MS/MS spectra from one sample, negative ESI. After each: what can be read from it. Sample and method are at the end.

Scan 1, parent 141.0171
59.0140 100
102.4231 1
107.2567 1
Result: Tentative composition C4H6NaO4-. This ion alone may not settle the call. Estimated probability 0.88. Elutes at 1088 s. Energy setting: 77.
Annotated peaks: 59.0140: C2H3O2- loss of C2H3NaO2

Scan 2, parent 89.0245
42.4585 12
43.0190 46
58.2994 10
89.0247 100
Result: Composition C3H5O3-; not identified further. This scan alone may not settle the call. Estimated probability 0.98. Elutes at 1088 s. Energy setting: 77.
Annotated peaks: 89.0247: C3H5O3- (precursor) | 43.0190: C2H3O- loss of CH2O2

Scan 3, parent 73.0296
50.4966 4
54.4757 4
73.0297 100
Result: Composition C3H5O2-; not identified further. This scan alone may not settle the call. Elutes at 1087 s. Energy setting: 77.

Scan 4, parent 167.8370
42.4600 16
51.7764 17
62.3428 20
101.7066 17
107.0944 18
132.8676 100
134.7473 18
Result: Reads as inorganic or metal-containing ion. This scan alone may not settle the call. Estimated probability 0.78. Elutes at 1087 s. Energy setting: 77.

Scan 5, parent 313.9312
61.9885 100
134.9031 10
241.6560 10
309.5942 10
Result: Reads as inorganic or metal-containing ion. This scan alone may not settle the call. Estimated probability 0.78. Elutes at 1088 s. Energy setting: 77.

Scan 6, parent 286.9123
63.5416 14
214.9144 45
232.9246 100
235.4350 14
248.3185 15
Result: Reads as inorganic or metal-containing ion. This scan alone may not settle the call. Estimated probability 0.78. Elutes at 1088 s. Energy setting: 77.

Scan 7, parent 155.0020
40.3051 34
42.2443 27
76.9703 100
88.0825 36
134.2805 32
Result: Tentative composition C3H7O5S-. Elutes at 1086 s. Energy setting: 77.

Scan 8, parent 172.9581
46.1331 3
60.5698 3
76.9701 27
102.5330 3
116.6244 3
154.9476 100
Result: Tentative composition C2H5O5S2-. This scan alone may not settle the call. Estimated probability 0.77. Elutes at 1089 s. Energy setting: 77.
Annotated peaks: 154.9476: C2H3O4S2- loss of H2O | 76.9701: CHO2S- loss of CH4O3S

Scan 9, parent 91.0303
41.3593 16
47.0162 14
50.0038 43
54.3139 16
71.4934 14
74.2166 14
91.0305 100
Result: Composition C5H3N2-; not identified further. This scan alone may not settle the call. Elutes at 1085 s. Energy setting: 77.

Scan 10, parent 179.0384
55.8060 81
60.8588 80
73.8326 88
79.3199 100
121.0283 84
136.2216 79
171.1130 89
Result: Tentative composition C6H11O4S-. This scan alone may not settle the call. Much of the strong signal is not assigned to this ion. Elutes at 1089 s. Energy setting: 77.

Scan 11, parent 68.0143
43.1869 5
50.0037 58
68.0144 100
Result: Likely formula C3H3NO ([M-H]-, ion C3H2NO-). This scan alone may not settle the call. Estimated probability 0.85. Elutes at 1086 s. Energy setting: 77.
Annotated peaks: 68.0144: C3H2NO- (precursor) | 50.0037: C3N- loss of H2O

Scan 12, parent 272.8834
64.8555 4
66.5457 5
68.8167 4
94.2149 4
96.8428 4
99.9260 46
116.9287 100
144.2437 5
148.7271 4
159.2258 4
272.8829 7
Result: Reads as inorganic or metal-containing ion. This scan alone may not settle the call. Estimated probability 0.78. Elutes at 1088 s. Energy setting: 77.

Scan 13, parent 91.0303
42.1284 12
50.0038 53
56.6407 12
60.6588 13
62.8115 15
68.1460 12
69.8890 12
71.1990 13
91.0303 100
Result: Composition C5H3N2-; not identified further. This scan alone may not settle the call. Elutes at 1089 s. Energy setting: 77.

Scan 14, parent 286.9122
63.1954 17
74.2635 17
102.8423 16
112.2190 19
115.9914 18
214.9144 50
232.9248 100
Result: Reads as inorganic or metal-containing ion. This scan alone may not settle the call. Estimated probability 0.78. Elutes at 1085 s. Energy setting: 77.

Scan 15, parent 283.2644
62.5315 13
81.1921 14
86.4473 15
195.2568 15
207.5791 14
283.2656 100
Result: Composition C18H35O2-; not identified further. This scan alone may not settle the call. Elutes at 1086 s. Energy setting: 77.

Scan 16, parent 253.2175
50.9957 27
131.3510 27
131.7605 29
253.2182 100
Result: Composition C16H29O2-; not identified further. This scan alone may not settle the call. The spectrum may be mixed. Elutes at 1087 s. Energy setting: 77.

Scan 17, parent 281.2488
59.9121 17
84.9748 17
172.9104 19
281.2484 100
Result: Composition C18H33O2-; not identified further. Elutes at 1086 s. Energy setting: 77.

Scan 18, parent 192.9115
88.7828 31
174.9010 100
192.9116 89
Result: Reads as inorganic or metal-containing ion. This scan alone may not settle the call. Estimated probability 0.78. Elutes at 1090 s. Energy setting: 77.

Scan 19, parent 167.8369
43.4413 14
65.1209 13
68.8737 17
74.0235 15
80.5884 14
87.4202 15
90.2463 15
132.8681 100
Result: Reads as inorganic or metal-containing ion. This scan alone may not settle the call. Estimated probability 0.78. Elutes at 1090 s. Energy setting: 77.

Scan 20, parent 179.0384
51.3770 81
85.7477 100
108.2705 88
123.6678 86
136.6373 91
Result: Tentative composition C6H11O4S-. This scan alone may not settle the call. Much of the strong signal is not assigned to this ion. Elutes at 1085 s. Energy setting: 77.

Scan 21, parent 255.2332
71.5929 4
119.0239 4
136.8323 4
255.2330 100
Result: Tentative composition C16H31O2-. This scan alone may not settle the call. Elutes at 1087 s. Energy setting: 77.

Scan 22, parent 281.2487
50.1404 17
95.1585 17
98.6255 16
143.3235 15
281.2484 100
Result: Composition C18H33O2-; not identified further. This scan alone may not settle the call. Elutes at 1090 s. Energy setting: 77.

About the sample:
Source: Escherichia coli
Instrument: Thermo Orbitrap Exploris 240
Preparation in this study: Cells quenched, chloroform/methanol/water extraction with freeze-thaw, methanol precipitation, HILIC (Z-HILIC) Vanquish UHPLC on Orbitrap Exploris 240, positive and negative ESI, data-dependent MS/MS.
Dose: 4x MIC
Strain: clinical isolate
Time: 4 h
Material: bacterial cell pellet
Dataset: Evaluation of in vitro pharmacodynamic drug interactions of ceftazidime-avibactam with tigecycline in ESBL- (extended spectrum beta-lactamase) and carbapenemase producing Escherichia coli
